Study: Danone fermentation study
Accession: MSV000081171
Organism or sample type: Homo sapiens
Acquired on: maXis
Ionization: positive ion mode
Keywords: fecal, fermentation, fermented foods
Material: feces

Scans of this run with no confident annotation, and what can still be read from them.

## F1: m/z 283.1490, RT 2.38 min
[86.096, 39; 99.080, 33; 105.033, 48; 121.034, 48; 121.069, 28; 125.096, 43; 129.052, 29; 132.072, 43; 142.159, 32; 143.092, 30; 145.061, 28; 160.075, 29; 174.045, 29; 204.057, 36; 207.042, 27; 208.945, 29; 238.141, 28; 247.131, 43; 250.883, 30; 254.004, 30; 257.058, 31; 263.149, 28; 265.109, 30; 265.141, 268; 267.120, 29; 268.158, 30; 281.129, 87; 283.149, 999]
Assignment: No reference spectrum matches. No confident formula. Low-mass fragments fit 143.092 C5H11N4O+, 142.159 C9H20N+, 125.096 C8H13O+, 86.096 C5H12N+.

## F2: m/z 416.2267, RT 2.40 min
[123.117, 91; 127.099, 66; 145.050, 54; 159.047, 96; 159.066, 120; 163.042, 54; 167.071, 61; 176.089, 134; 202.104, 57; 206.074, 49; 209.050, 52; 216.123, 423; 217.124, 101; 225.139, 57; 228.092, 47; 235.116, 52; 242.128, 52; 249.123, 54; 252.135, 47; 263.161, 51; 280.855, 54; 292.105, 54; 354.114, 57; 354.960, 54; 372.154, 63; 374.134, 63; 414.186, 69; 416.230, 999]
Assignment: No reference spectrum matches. No confident formula. Low-mass fragments fit 159.066 C8H7N4+, 123.117 C9H15+.

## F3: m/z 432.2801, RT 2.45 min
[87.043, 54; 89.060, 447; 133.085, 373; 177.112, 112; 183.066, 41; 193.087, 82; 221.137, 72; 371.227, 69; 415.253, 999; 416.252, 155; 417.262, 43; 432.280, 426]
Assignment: [M+NH4]+ of C18H38O10, probably Nonaethylene glycol, OCCOCCOCCOCCOCCOCCOCCOCCOCCO. Likely class: Organooxygen compounds. Estimated probability 0.85.
Peaks: 432.280: C18H42NO10+ (precursor); 415.253: C18H39O10+; 371.227: C16H35O9+; 221.137: C10H21O5+; 177.112: C8H17O4+; 133.085: C6H13O3+; 89.060: C4H9O2+; 87.043: C4H7O2+
Structure candidates for C18H38O10 [M+NH4]+, most likely first: 0.85 Nonaethylene glycol, OCCOCCOCCOCCOCCOCCOCCOCCOCCO; 0.15 none of these

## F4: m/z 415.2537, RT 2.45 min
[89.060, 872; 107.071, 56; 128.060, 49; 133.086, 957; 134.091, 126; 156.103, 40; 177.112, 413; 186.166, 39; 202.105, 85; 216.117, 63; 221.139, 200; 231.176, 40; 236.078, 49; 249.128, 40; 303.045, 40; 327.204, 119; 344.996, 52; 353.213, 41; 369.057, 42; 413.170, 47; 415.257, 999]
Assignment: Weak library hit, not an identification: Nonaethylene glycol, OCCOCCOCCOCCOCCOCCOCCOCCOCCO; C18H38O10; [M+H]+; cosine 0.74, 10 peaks. No confident formula. Low-mass fragments fit 133.086 C6H13O3+, 107.071 C4H11O3+, 89.060 C4H9O2+. Often a marker: 133.086 (polyethylene glycol unit), 89.060 (polyethylene glycol unit); isomers are possible.

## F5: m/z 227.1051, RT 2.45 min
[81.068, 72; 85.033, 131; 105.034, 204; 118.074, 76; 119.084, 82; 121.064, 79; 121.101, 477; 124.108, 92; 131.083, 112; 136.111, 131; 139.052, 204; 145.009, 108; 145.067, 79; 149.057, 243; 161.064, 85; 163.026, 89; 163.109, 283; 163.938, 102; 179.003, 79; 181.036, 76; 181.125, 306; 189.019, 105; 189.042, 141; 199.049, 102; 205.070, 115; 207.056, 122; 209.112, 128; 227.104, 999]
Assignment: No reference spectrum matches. No confident formula. Losses from the precursor: C6H6 to 149.057. Low-mass fragments fit 136.111 C9H14N+, 121.101 C9H13+.

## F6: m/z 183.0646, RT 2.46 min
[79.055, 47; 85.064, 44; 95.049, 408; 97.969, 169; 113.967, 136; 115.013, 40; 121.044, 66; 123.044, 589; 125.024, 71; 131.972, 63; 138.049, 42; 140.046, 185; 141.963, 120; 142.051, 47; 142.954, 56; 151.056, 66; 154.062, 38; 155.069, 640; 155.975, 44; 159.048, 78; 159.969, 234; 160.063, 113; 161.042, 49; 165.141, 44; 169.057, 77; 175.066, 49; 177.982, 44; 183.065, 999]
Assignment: Tentatively Syringaldehyde, COc1cc(C=O)cc(OC)c1O or a related isomer (C9H10O4, [M+H]+). This scan alone may not settle the call. Estimated probability 0.52.
Peaks: 183.065: C9H11O4+ (precursor); 155.069: C8H11O3+; 140.046: C7H8O3+•; 123.044: C7H7O2+; 95.049: C6H7O+; 85.064: C5H9O+
Structure candidates for C9H10O4 [M+H]+, most likely first: 0.24 Syringaldehyde, COc1cc(C=O)cc(OC)c1O; 0.07 3,4-Dimethoxy-5-hydroxybenzaldehyde, COc1cc(C=O)cc(O)c1OC; 0.69 none of these

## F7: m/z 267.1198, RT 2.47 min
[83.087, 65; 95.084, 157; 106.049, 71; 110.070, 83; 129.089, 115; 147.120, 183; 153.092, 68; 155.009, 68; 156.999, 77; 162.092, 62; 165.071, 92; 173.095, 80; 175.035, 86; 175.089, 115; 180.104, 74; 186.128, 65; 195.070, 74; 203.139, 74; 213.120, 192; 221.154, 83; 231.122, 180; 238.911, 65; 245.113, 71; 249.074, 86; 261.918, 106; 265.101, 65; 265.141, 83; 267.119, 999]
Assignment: The ion is C12H20NaO5+. This ion alone may not settle the call.

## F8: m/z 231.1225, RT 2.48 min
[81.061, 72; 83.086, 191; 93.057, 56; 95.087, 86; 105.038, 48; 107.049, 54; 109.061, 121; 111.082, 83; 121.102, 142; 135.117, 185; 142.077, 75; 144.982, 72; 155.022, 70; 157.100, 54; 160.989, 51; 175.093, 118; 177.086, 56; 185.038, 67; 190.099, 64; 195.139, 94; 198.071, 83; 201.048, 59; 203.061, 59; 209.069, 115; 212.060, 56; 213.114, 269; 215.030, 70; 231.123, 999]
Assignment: The ion is C11H19O5+. This scan alone may not settle the call.

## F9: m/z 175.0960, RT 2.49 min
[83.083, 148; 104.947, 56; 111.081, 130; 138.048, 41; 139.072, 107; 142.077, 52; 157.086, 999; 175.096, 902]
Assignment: Likely formula C8H14O4 ([M+H]+, ion C8H15O4+). This scan alone may not settle the call. Estimated probability 0.85.
Peaks: 175.096: C8H15O4+ (precursor); 157.086: C8H13O3+; 111.081: C7H11O+
Structure candidates for C8H14O4 [M+H]+, most likely first: 0.36 Suberic acid, O=C(O)CCCCCCC(=O)O; 0.64 none of these

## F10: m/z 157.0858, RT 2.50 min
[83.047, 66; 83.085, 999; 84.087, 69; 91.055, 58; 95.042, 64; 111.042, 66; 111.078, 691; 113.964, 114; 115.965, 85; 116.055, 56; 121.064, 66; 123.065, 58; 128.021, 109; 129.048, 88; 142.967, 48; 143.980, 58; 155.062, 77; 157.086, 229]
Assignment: Likely formula C8H12O3 ([M+H]+, ion C8H13O3+). This scan alone may not settle the call. Estimated probability 0.83.
Peaks: 157.086: C8H13O3+ (precursor); 121.064: C8H9O+; 91.055: C7H7+; 83.085: C6H11+
Structure candidates for C8H12O3 [M+H]+, most likely first: 0.17 3,3,5-trimethyloxane-2,6-dione, CC1CC(C)(C)C(=O)OC1=O; 0.06 3-methyl-3-propyloxolane-2,5-dione, CCCC1(C)CC(=O)OC1=O; 0.05 3-methyl-4-propan-2-yloxolane-2,5-dione, CC(C)C1C(=O)OC(=O)C1C; 0.03 3,3,4-trimethyloxane-2,6-dione, CC1CC(=O)OC(=O)C1(C)C; 0.69 none of these

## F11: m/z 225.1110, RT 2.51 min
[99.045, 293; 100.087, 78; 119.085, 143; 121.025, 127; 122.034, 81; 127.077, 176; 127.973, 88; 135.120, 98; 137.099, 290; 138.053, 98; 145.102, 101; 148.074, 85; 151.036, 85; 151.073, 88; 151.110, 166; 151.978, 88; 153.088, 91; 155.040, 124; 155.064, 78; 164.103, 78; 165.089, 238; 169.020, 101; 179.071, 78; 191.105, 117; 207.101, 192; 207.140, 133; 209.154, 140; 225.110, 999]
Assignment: The ion is C12H17O4+. This scan alone may not settle the call.

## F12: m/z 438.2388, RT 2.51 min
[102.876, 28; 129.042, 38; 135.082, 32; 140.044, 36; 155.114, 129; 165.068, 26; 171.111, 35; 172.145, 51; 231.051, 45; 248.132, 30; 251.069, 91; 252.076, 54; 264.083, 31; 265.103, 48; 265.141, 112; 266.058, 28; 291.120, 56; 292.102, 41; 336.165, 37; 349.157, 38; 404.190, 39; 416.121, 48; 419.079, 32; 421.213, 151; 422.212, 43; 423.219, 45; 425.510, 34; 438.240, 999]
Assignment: Tentative composition C25H32N3O4+.

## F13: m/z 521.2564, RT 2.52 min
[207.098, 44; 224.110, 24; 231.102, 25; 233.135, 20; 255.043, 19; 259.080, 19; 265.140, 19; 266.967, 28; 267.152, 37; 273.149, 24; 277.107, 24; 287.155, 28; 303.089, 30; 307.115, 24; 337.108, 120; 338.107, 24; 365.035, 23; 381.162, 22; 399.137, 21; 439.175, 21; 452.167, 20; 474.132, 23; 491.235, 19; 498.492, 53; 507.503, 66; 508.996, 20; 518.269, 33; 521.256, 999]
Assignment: Tentative composition C22H42NaO12+. This ion alone may not settle the call.

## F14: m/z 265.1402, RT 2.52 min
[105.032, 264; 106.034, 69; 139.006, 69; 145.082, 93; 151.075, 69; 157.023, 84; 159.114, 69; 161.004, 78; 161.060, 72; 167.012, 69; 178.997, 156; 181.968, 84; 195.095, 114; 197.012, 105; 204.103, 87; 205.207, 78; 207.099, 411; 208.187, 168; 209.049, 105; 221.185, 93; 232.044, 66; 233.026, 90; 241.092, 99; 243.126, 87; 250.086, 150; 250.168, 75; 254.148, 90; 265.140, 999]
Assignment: Tentative composition C13H22NaO4+. This scan alone may not settle the call.

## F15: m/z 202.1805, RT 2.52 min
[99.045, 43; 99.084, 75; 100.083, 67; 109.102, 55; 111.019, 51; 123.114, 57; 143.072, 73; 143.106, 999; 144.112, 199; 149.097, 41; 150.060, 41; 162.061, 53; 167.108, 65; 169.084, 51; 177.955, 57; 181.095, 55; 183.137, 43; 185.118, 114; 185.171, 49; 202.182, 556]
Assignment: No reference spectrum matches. No confident formula. Losses from the precursor: C3H9N to 143.106. Low-mass fragments fit 143.106 C8H15O2+.

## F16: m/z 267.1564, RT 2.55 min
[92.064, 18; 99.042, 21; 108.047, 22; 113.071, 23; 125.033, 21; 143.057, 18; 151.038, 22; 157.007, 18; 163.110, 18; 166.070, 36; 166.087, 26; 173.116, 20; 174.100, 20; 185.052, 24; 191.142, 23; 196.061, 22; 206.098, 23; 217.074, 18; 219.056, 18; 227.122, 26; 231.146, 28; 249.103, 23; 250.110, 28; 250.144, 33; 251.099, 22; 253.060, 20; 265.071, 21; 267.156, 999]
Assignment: Tentative composition C13H24NaO4+. This scan alone may not settle the call.

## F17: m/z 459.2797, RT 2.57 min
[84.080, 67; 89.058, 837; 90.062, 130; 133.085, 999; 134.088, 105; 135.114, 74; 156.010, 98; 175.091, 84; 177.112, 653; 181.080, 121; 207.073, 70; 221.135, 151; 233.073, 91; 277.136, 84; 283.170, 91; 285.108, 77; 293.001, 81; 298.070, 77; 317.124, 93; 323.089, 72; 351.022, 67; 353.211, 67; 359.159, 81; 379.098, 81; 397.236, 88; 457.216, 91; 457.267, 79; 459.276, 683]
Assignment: [M+H]+ of C20H42O11, probably decaethylene glycol, OCCOCCOCCOCCOCCOCCOCCOCCOCCOCCO. Likely class: Organooxygen compounds. Estimated probability 0.79.
Peaks: 459.276: C20H43O11+ (precursor); 177.112: C8H17O4+; 133.085: C6H13O3+
Structure candidates for C20H42O11 [M+H]+, most likely first: 0.79 decaethylene glycol, OCCOCCOCCOCCOCCOCCOCCOCCOCCOCCO; 0.21 none of these

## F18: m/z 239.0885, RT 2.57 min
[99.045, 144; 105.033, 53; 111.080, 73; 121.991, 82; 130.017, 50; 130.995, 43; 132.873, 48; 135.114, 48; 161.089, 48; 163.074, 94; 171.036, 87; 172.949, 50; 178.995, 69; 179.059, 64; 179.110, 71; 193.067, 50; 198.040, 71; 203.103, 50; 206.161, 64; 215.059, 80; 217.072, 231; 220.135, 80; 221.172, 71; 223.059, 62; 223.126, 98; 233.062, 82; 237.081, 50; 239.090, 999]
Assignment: Tentative composition C10H16NaO5+. This ion alone may not settle the call.

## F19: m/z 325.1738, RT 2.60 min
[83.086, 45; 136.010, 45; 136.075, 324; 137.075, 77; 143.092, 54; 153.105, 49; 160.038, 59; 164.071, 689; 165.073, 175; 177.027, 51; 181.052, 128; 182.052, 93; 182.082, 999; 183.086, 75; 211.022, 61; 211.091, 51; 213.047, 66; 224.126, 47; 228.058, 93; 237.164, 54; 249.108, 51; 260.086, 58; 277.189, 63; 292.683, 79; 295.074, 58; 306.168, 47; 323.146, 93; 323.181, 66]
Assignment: Tentative composition C16H25N2O5+. This scan alone may not settle the call. Estimated probability 0.80.
Peaks: 182.082: C9H12NO3+; 160.038: C9H6NO2+; 136.075: C8H10NO+
